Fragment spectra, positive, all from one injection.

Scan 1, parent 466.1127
Abundant, above 30% of base peak | 155.0158 [C7H7O2S+], 162.0220 [C5H8NO3S+], 180.9953 [C8H5O3S+], 198.0217 [C8H8NO3S+], 216.0326 [C8H10NO4S+], 234.0431 [C8H12NO5S+], 319.0586
Less abundant, 5-30% | 170.0271 [C7H8NO2S+], 252.0723 [C8H14NO8+], 337.0683 [C14H13N2O8+]
Call: Likely formula C16H23N3O11S ([M+H]+, ion C16H24N3O11S+). Class: Carboxylic acids and derivatives. Confidence 0.85. RT 20 s.

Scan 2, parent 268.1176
Abundant, above 30% of base peak | 120.0443 [C7H6NO+], 121.0648 [C8H9O+], 164.0338 [C8H6NO3+]
Less abundant, 5-30% | 93.0707 [C7H9+], 103.0551 [C8H7+], 122.0680, 136.0393 [C7H6NO2+], 164.1064 [C10H14NO+], 165.0375
Low abundance, below 5% | 91.0551 [C7H7+]
Call: Likely formula C13H17NO5 ([M+H]+, ion C13H18NO5+). Confidence 0.71. RT 31 s.

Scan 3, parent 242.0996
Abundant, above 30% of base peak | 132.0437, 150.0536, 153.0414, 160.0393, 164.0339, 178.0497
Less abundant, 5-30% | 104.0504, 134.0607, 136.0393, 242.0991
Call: Ion formula C9H17NNaO5+; adduct and structure open. This ion alone may not settle the call. RT 36 s.

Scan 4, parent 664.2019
Abundant, above 30% of base peak | 179.0484 [C5H11N2O3S+], 195.0648 [C10H11O4+], 308.0901 [C15H16O7+•]
Less abundant, 5-30% | 153.0535 [C6H7N3O2+•], 162.0210, 196.0673, 233.0585, 309.0958, 310.0881, 622.0200
Call: Likely formula C26H37N3O15S ([M+H]+, ion C26H38N3O15S+). Class: Carboxylic acids and derivatives. Confidence 0.79. RT 42 s.

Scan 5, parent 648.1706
Abundant, above 30% of base peak | 145.0607 [C5H9N2O3+]
Less abundant, 5-30% | 195.0111 [C9H7O3S+], 211.0719 [C9H11N2O4+], 264.0316 [C3H10N3O11+], 274.1021 [C14H16N3OS+], 357.0745 [C14H17N2O7S+], 393.0756 [C17H17N2O7S+], 411.0861 [C17H19N2O8S+], 486.1186 [C19H24N3O10S+], 487.1233
Call: Likely formula C25H33N3O15S ([M+H]+, ion C25H34N3O15S+). Class: Carboxylic acids and derivatives. Confidence 0.90. RT 60 s.

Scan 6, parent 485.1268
Abundant, above 30% of base peak | 441.1369 [C18H26NaO11+], 485.1261 [precursor]
Less abundant, 5-30% | 237.0720, 399.1244, 400.1281, 423.1284 [C18H24NaO10+], 442.1393
Low abundance, below 5% | 136.0656, 437.1066 [C18H22NaO11+], 443.1428
Call: Likely formula C19H26O13 ([M+Na]+, ion C19H26NaO13+). Confidence 0.90. RT 66 s.

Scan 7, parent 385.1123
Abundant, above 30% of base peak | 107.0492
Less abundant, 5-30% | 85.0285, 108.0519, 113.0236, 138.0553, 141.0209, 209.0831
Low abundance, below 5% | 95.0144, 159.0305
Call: By mass alone: 138.0553 C7H8NO2+, 113.0236 C5H5O3+, 107.0492 C7H7O+, 85.0285 C4H5O2+. RT 93 s.

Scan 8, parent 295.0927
Abundant, above 30% of base peak | 147.0435 [C9H7O2+]
Less abundant, 5-30% | 91.0554 [C7H7+], 119.0491 [C8H7O+], 120.0466, 146.0592, 148.0476, 174.0552 [C10H8NO2+]
Low abundance, below 5% | 81.0704, 94.0653
Call: Likely formula C13H14N2O6 ([M+H]+, ion C13H15N2O6+). This scan alone may not settle the call. Confidence 0.91. RT 176 s.
Structure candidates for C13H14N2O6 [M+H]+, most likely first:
- Nc1ccccc1C(=O)CC(NC(=O)CC(=O)O)C(=O)O (in silico): 0.15
- none of these: 0.85

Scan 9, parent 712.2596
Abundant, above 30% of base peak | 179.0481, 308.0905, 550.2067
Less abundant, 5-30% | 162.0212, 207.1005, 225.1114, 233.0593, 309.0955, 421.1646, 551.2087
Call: Mass differences fit C6H10O5 to 550.2067. RT 177 s.

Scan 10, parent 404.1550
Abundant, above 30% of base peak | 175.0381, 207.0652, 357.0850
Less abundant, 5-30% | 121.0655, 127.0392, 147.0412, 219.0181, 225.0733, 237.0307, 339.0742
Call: [M+NH4]+ of C17H22O10; a weak lead is Sinapoylhexoside, COc1cc(C=CC(=O)OC2OC(CO)C(O)C(O)C2O)cc(OC)c1O or something close to it. RT 186 s.

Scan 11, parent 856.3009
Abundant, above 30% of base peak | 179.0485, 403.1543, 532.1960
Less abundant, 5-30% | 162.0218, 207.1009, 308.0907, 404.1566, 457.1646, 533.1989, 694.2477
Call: Mass differences fit C6H10O5 to 694.2477, C12H20O10 to 532.1960. RT 195 s.

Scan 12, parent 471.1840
Abundant, above 30% of base peak | 234.0860 [C11H15NaO4+•], 471.1846 [precursor]
Less abundant, 5-30% | 139.0401 [C7H7O3+], 235.0912, 259.0798 [C9H16NaO7+], 431.1882, 441.1734 [C19H30NaO10+]
Low abundance, below 5% | 185.0423 [C6H10NaO5+], 227.1240, 389.1766
Call: Ion formula probably C20H32NaO11+. Confidence 0.82. RT 198 s.
Structure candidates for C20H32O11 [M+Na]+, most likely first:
- COc1cc(OC(CO)COC2OC(CO)C(O)C(O)C2O)c(OC)cc1CCCO: 0.16
- COc1cc(CCCO)cc(OC)c1OC(CO)COC1OC(CO)C(O)C(O)C1O (in silico): 0.11
- COC(=O)C1=COC(OC2OC(CO)C(O)C(O)C2O)C2C(C)OC(OC(C)C)CC12: 0.06
- none of these: 0.67

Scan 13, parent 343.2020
Abundant, above 30% of base peak | 121.0648 [C8H9O+], 164.1070 [C10H14NO+]
Less abundant, 5-30% | 122.0683, 165.1114
Low abundance, below 5% | 180.1010
Call: Likely formula C20H26N2O3 ([M+H]+, ion C20H27N2O3+). Confidence 0.74. RT 204 s.

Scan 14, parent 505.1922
Abundant, above 30% of base peak | 133.0650 [C9H9O+], 137.0595 [C8H9O2+], 165.0910 [C10H13O2+], 183.1015 [C10H15O3+], 257.1374
Less abundant, 5-30% | 127.0379, 134.0674, 138.0629, 166.0953, 184.0727
Call: Ion formula probably C22H33O13+. Confidence 0.86. RT 205 s.

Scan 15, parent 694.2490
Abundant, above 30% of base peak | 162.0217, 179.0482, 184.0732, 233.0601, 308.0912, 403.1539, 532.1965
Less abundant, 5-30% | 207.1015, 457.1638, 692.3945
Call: Mass differences fit C6H10O5 to 532.1965. RT 210 s.

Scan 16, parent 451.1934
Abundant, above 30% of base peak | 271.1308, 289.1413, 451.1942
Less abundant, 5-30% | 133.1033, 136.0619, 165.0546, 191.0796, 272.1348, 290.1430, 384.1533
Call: Mass differences fit C6H10O5 to 289.1413, C6H12O6 to 271.1308. By mass alone: 136.0619 C5H6N5+. RT 211 s.

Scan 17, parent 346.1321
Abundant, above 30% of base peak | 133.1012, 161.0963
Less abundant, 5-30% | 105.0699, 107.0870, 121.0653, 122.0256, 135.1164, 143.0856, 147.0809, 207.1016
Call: By mass alone: 143.0856 C11H11+, 135.1164 C10H15+, 133.1012 C10H13+, 121.0653 C8H9O+, 105.0699 C8H9+. RT 216 s.

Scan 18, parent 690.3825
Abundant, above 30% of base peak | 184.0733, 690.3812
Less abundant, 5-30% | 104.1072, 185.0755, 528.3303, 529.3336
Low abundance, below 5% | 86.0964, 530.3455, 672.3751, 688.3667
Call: Mass differences fit C6H10O5 to 528.3303. By mass alone: 104.1072 C5H14NO+. Possible markers: 104.1072 (choline). Candidate ion formulas, none certain: C35H57NNaO11+, score 0.41. RT 221 s.

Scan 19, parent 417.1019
Abundant, above 30% of base peak | 169.0492 [C8H9O4+]
Less abundant, 5-30% | 121.0653 [C8H9O+], 149.0959 [C10H13O+], 151.0405, 167.1058
Low abundance, below 5% | 109.0296 [C6H5O2+], 170.0504, 184.0772, 191.1089, 415.2314
Call: Ion formula probably C17H21O12+. Confidence 0.61. RT 223 s.

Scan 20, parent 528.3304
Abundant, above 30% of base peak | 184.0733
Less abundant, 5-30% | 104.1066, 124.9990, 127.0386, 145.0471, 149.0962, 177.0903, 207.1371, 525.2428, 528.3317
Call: By mass alone: 149.0962 C10H13O+, 104.1066 C5H14NO+. RT 224 s.

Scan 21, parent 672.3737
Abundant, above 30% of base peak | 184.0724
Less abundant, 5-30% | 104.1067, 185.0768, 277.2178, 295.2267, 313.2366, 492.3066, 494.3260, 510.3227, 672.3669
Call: Mass differences fit C6H10O5 to 510.3227. By mass alone: 104.1067 C5H14NO+. Possible markers: 104.1067 (choline). RT 237 s.

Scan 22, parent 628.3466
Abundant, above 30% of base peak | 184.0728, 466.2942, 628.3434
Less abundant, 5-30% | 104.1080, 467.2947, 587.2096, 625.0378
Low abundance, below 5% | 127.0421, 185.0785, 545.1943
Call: Mass differences fit C6H10O5 to 466.2942. Candidate ion formulas, none certain: C33H51NNaO9+, score 0.19. RT 241 s.

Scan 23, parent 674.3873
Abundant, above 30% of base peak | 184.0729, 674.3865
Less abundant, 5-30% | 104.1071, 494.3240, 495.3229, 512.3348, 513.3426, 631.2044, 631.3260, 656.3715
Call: Mass differences fit C6H10O5 to 512.3348, C6H12O6 to 494.3240. By mass alone: 104.1071 C5H14NO+. RT 242 s.

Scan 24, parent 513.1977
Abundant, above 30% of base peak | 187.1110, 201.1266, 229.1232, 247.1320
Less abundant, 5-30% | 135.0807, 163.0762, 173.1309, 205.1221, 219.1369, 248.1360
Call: Ion formula probably C24H33O12+. This ion alone may not settle the call. RT 249 s.

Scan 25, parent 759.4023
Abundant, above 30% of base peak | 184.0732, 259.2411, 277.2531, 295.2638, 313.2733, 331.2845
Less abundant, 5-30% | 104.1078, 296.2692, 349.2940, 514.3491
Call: By mass alone: 104.1078 C5H14NO+. Possible markers: 104.1078 (choline). RT 256 s.

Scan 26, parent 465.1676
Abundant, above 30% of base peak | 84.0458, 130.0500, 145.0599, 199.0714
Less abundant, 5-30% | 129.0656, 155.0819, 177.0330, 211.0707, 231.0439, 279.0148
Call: By mass alone: 155.0819 C7H11N2O2+, 130.0500 C5H8NO3+, 129.0656 C5H9N2O2+. RT 285 s.

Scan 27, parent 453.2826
Abundant, above 30% of base peak | 453.2833 [precursor]
Less abundant, 5-30% | 393.2616 [C21H38NaO5+], 394.2645, 451.2631
Low abundance, below 5% | 278.2450, 395.2788
Call: Likely formula C23H42O7 ([M+Na]+, ion C23H42NaO7+). This scan alone may not settle the call. Confidence 0.90. RT 317 s.

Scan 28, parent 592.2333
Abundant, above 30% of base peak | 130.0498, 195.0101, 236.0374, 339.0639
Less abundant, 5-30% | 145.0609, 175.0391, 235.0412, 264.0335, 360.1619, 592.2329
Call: By mass alone: 145.0609 C5H9N2O3+, 130.0498 C5H8NO3+. RT 332 s.

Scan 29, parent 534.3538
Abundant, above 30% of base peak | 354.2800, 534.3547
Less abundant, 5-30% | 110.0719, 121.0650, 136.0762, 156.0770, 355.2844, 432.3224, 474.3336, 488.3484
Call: Mass differences fit CH2O2 to 488.3484, C2H4O2 to 474.3336. Candidate ion formulas, none certain: C29H48N3O6+, score 0.71. Top candidate: [M+H]+ of C29H47N3O6. If C29H48N3O6+: fragments: 488.3484 C28H46N3O4+, 474.3336 C27H44N3O4+, 432.3224 C25H42N3O3+, 354.2800 C24H36NO+, 156.0770 C6H10N3O2+, 136.0762 C8H10NO+, 121.0650 C8H9O+, 110.0719 C5H8N3+. RT 350 s.

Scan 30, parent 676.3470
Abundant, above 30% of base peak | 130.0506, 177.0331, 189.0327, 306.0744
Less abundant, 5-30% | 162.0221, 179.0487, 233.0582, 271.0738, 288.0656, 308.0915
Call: By mass alone: 130.0506 C5H8NO3+. RT 352 s.

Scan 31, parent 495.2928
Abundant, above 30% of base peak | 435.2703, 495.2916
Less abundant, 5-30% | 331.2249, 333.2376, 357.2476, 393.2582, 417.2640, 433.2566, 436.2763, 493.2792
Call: Likely formula C25H44O8 ([M+Na]+, ion C25H44NaO8+). RT 352 s.

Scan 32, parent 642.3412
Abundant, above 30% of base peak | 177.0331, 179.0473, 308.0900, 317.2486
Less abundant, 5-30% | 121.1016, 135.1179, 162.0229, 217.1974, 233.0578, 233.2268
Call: By mass alone: 121.1016 C9H13+. RT 354 s.

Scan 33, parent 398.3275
Abundant, above 30% of base peak | 280.2637 [C18H34NO+]
Less abundant, 5-30% | 281.2686, 380.3162 [C23H42NO3+]
Low abundance, below 5% | 95.0872, 104.0712 [C4H10NO2+], 121.1002
Call: Ion formula probably C23H44NO4+. Confidence 0.78. RT 357 s.

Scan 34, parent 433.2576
Abundant, above 30% of base peak | 331.2239 [C19H32NaO3+], 433.2577 [precursor]
Less abundant, 5-30% | 133.0650 [C9H9O+], 332.2314, 355.2261
Call: Likely formula C23H38O6 ([M+Na]+, ion C23H38NaO6+). This scan alone may not settle the call. Confidence 0.88. RT 362 s.

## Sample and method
Source given for the study: food metagenome
Acquired on: maXis
This injection: extract: ethanol-water; method: C18 reverse phase, positive ESI, maXis Impact HD; material: food
Data set: GFOP - Food - Plate1-26;28
MassIVE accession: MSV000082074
